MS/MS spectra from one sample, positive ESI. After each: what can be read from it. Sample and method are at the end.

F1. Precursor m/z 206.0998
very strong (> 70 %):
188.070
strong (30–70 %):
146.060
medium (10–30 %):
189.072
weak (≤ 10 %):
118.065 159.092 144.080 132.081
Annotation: Small ions: 118.065 C8H8N+. No formula scored well. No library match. RT 0.9 min.

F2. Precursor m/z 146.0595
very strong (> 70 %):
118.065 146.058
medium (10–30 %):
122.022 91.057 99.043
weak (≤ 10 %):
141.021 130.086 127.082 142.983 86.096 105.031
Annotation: Neutral losses: CO to 118.065. Small ions: 118.065 C8H8N+. Formula candidates: C9H8NO+, score 0.22. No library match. RT 0.9 min.

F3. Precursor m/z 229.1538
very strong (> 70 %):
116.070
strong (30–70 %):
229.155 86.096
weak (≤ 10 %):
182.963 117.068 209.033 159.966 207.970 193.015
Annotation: Ion formula probably C11H21N2O3+. RT 0.9 min.
Peaks:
  86.096: C5H12N+
  116.070: C5H10NO2+
  229.155: C11H21N2O3+ precursor
Structure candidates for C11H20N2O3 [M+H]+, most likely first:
  0.30 H-Ile-Pro-OH, CCC(C)C(N)C(=O)N1CCCC1C(=O)O
  0.05 Leucylproline, CC(C)CC(N)C(=O)N1CCCC1C(=O)O
  0.65 other

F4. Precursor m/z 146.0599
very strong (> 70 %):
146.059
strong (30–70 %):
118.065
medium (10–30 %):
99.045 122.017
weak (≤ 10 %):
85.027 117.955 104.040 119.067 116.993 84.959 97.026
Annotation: The ion is C9H8NO+. RT 0.9 min.

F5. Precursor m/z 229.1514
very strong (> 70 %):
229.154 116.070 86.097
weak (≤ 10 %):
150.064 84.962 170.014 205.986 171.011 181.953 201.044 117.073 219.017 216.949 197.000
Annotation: Small ions: 86.097 C5H12N+. Commonly read as 86.097 (leucine or isoleucine immonium), though other structures fit. No formula scored well. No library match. RT 1.0 min.

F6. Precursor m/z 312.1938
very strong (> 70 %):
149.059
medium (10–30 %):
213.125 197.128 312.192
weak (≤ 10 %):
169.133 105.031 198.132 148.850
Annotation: Likely Val-pro-pro, CC(C)C(N)C(=O)N1CCCC1C(=O)N1CCCC1C(=O)O or a close isomer (C15H25N3O4, [M+H]+). RT 1.0 min.
Peaks:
  149.059: C9H9O2+
  169.133: C9H17N2O+
  197.128: C10H17N2O2+
  213.125: C13H15N3+•
  312.192: C15H26N3O4+ precursor
Structure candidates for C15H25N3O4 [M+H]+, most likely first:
  0.80 Val-pro-pro, CC(C)C(N)C(=O)N1CCCC1C(=O)N1CCCC1C(=O)O
  0.20 other

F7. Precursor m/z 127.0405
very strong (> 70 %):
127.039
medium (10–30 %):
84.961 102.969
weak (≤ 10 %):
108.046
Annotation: Likely inorganic or metal-containing ion. This scan alone may not settle the call. RT 1.1 min.

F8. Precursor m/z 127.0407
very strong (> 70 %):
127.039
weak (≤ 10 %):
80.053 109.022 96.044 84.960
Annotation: Likely inorganic or metal-containing ion. This scan alone may not settle the call. RT 1.1 min.

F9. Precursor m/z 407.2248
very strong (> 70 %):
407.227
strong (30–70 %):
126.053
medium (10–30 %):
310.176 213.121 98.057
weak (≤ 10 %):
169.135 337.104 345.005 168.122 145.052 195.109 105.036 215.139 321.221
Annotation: No formula scored well. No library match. RT 1.2 min.

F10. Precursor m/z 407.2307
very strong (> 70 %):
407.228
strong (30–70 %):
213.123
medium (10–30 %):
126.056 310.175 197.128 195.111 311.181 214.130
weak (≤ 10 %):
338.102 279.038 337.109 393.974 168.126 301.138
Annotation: Small ions: 126.056 C6H8NO2+. No formula scored well. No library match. RT 1.2 min.

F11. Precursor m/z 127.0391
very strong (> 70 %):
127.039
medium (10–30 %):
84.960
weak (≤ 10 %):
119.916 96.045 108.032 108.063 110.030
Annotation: Ion formula probably C6H7O3+. This scan alone may not settle the call. RT 1.3 min.

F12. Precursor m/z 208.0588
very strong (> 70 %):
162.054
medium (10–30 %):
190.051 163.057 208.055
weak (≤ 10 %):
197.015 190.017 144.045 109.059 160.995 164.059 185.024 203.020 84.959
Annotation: Ion C10H10NO4+, likely [M+H]+ of C10H9NO4; structure open. This scan alone may not settle the call. RT 1.4 min.
Peaks:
  162.054: C9H8NO2+ loss of CH2O2
  190.051: C10H8NO3+ loss of H2O

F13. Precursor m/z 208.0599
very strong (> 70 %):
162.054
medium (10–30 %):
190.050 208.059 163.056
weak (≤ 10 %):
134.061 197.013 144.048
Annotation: Ion C10H10NO4+, likely [M+H]+ of C10H9NO4; structure open. This scan alone may not settle the call. RT 1.5 min.
Peaks:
  162.054: C9H8NO2+ loss of CH2O2
  190.050: C10H8NO3+ loss of H2O
  208.059: C10H10NO4+ precursor

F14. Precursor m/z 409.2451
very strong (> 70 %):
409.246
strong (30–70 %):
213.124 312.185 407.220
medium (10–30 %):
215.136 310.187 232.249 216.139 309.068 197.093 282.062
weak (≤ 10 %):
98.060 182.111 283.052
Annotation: Ion formula probably C20H33N4O5+. This scan alone may not settle the call. RT 1.5 min.

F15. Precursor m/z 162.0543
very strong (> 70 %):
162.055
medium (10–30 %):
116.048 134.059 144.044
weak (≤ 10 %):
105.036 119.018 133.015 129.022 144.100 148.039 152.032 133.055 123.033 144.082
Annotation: The ion is C9H8NO2+. Possibly formed in the source. RT 1.5 min.

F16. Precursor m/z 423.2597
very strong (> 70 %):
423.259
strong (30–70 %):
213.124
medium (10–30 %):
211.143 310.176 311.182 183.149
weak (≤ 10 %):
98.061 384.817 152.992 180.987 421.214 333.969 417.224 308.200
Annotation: Ion formula probably C21H35N4O5+. RT 1.8 min.
Peaks:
  183.149: C10H19N2O+
  211.143: C11H19N2O2+
  213.124: C10H17N2O3+
  310.176: C15H24N3O4+
  311.182: C15H25N3O4+•
  423.259: C21H35N4O5+ precursor
Structure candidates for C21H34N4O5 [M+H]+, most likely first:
  0.06 CC(C)CC(N)C(=O)N1CCCC1C(=O)N1CCCC1C(=O)N1CCCC1C(=O)O (in silico)
  0.05 CCC(C)C(N)C(=O)N1CCCC1C(=O)N1CCCC1C(=O)N1CCCC1C(=O)O (in silico)
  0.89 other

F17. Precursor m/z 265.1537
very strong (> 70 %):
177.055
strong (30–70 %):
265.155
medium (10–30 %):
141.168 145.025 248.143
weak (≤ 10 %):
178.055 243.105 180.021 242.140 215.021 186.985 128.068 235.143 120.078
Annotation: [M+H]+ of C14H20N2O3; a weak lead is Feruloylputrescine, COc1cc(C=CC(=O)NCCCCN)ccc1O or something close to it. Likely class: Cinnamic acids and derivatives. RT 1.8 min.
Peaks:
  177.055: C10H9O3+ loss of C4H12N2
  235.143: C13H19N2O2+ loss of CH2O
  265.155: C14H21N2O3+ precursor
Structure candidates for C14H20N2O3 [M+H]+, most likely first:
  0.23 Feruloylputrescine, COc1cc(C=CC(=O)NCCCCN)ccc1O
  0.11 COc1ccc(C=CC(=O)NCCCCN)cc1O
  0.66 other

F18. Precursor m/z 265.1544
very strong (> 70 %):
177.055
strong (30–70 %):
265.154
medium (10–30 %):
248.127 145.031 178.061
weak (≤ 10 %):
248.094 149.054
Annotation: Tentatively Feruloylputrescine, COc1cc(C=CC(=O)NCCCCN)ccc1O (C14H20N2O3, [M+H]+). This scan alone may not settle the call. RT 1.8 min.
Peaks:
  177.055: C10H9O3+ loss of C4H12N2
  248.127: C14H18NO3+ loss of NH3
  265.154: C14H21N2O3+ precursor
Structure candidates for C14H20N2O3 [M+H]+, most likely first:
  0.54 Feruloylputrescine, COc1cc(C=CC(=O)NCCCCN)ccc1O
  0.07 COc1ccc(C=CC(=O)NCCCCN)cc1O
  0.39 other

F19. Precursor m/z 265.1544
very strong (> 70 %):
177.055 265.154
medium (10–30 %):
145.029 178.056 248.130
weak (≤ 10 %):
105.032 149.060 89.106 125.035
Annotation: Likely Feruloylputrescine, COc1cc(C=CC(=O)NCCCCN)ccc1O or a close isomer (C14H20N2O3, [M+H]+). This scan alone may not settle the call. RT 1.8 min.
Peaks:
  89.106: C4H13N2+
  125.035: C5H5N2O2+
  145.029: C9H5O2+
  149.060: C9H9O2+
  177.055: C10H9O3+ loss of C4H12N2
  265.154: C14H21N2O3+ precursor
Structure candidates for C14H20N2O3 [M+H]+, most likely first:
  0.42 Feruloylputrescine, COc1cc(C=CC(=O)NCCCCN)ccc1O
  0.17 COc1ccc(C=CC(=O)NCCCCN)cc1O
  0.41 other

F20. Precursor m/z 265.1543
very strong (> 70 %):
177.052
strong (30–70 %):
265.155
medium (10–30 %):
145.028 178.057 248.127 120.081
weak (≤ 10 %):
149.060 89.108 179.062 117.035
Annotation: The ion is C14H21N2O3+. This scan alone may not settle the call. Some main peaks are unassigned, so the spectrum may be mixed. RT 1.8 min.

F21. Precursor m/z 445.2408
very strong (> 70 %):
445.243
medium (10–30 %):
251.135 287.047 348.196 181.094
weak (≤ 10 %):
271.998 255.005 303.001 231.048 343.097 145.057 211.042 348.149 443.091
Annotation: Ion formula probably C21H34N4NaO5+. Another ion of the same compound would help confirm this. RT 1.8 min.

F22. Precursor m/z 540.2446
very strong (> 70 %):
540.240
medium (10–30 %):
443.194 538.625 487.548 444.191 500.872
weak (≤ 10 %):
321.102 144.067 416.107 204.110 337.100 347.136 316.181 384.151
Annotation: Ion C25H35N5NaO7+, likely [M+Na]+ of C25H35N5O7; structure open. Another ion of the same compound would help confirm this. RT 2.0 min.
Peaks:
  144.067: C9H8N2+•
  321.102: C11H16N5NaO5+•
  337.100: C13H18N2NaO7+
  540.240: C25H35N5NaO7+ precursor

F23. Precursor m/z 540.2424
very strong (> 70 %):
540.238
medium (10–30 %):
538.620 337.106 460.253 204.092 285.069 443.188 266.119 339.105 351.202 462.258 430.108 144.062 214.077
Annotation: Ion C25H35N5NaO7+, likely [M+Na]+ of C25H35N5O7; structure open. Another ion of the same compound would help confirm this. RT 2.1 min.
Peaks:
  204.092: C16H12+•
  266.119: C17H16NO2+
  339.105: C15H16N4NaO4+
  443.188: C20H28N4NaO6+ loss of C5H7NO
  540.238: C25H35N5NaO7+ precursor

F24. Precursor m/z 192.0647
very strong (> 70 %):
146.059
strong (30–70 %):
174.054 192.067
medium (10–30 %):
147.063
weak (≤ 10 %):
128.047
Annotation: Tentatively (2-oxo-2,3-dihydro-1H-indol-3-yl)acetic acid, O=C(O)CC1C(O)=Nc2ccccc21 (C10H9NO3, [M+H]+). This scan alone may not settle the call. RT 2.1 min.
Peaks:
  146.059: C9H8NO+ loss of CH2O2
  174.054: C10H8NO2+ loss of H2O
  192.067: C10H10NO3+ precursor
Structure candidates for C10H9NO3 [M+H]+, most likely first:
  0.57 (2-oxo-2,3-dihydro-1H-indol-3-yl)acetic acid, O=C(O)CC1C(O)=Nc2ccccc21
  0.04 5-hydroxyindole-3-acetic acid, O=C(O)Cc1c[nH]c2ccc(O)cc12
  0.39 other

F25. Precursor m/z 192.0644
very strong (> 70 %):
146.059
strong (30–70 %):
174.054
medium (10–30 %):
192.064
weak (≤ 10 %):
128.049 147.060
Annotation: Likely (2-oxo-2,3-dihydro-1H-indol-3-yl)acetic acid, O=C(O)CC1C(O)=Nc2ccccc21 (C10H9NO3, [M+H]+). Likely class: Indoles and derivatives. RT 2.1 min.
Peaks:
  128.049: C9H6N+ loss of CH2O2 + H2O
  146.059: C9H8NO+ loss of CH2O2
  174.054: C10H8NO2+ loss of H2O
  192.064: C10H10NO3+ precursor
Structure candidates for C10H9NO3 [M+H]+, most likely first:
  0.78 (2-oxo-2,3-dihydro-1H-indol-3-yl)acetic acid, O=C(O)CC1C(O)=Nc2ccccc21
  0.03 4-hydroxy-1,2-dihydroquinoline-2-carboxylic acid, O=C(O)C1C=C(O)c2ccccc2N1
  0.19 other

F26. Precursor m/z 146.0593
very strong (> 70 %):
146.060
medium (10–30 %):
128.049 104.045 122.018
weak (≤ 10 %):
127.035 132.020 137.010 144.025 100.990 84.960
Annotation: Ion formula probably C9H8NO+. Possibly formed in the source. RT 2.1 min.

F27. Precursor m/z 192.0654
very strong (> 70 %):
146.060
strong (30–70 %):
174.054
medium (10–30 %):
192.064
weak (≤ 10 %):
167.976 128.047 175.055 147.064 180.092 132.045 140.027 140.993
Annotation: Tentatively (2-oxo-2,3-dihydro-1H-indol-3-yl)acetic acid, O=C(O)CC1C(O)=Nc2ccccc21 (C10H9NO3, [M+H]+). This scan alone may not settle the call. RT 2.2 min.
Peaks:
  132.045: C8H6NO+ loss of C2H4O2
  146.060: C9H8NO+ loss of CH2O2
  174.054: C10H8NO2+ loss of H2O
  192.064: C10H10NO3+ precursor
Structure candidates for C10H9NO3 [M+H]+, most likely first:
  0.57 (2-oxo-2,3-dihydro-1H-indol-3-yl)acetic acid, O=C(O)CC1C(O)=Nc2ccccc21
  0.04 5-hydroxyindole-3-acetic acid, O=C(O)Cc1c[nH]c2ccc(O)cc12
  0.39 other

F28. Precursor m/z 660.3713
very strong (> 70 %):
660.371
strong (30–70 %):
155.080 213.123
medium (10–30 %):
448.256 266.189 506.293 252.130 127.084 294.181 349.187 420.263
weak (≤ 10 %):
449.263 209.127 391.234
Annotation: Ion C32H50N7O8+, likely [M+H]+ of C32H49N7O8; structure open. This scan alone may not settle the call. RT 2.2 min.
Peaks:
  209.127: C11H17N2O2+
  213.123: C10H17N2O3+
  252.130: C7H18N5O5+
  266.189: C19H24N+
  294.181: C15H24N3O3+
  660.371: C32H50N7O8+ precursor
Structure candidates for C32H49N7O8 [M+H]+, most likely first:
  0.12 CC(C)C(NC(=O)C1CCCN1C(=O)C1CCCN1C(=O)C1CCCN1C(=O)CN)C(=O)N1CCCC1C(=O)N1CCCC1C(=O)O (in silico)
  0.88 other

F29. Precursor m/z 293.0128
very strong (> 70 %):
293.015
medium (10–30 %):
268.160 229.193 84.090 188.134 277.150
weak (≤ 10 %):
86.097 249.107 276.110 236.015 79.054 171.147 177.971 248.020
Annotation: Ion formula probably C9H10N4NaO2S2+. This scan alone may not settle the call. RT 2.2 min.

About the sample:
Source: Homo sapiens
MS platform: impact
Material: feces
Extract: ethanol-water (9:1)
Time: day 24
Method: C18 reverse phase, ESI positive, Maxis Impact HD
Clinical group: healthy
Study: Malawi Legume Study
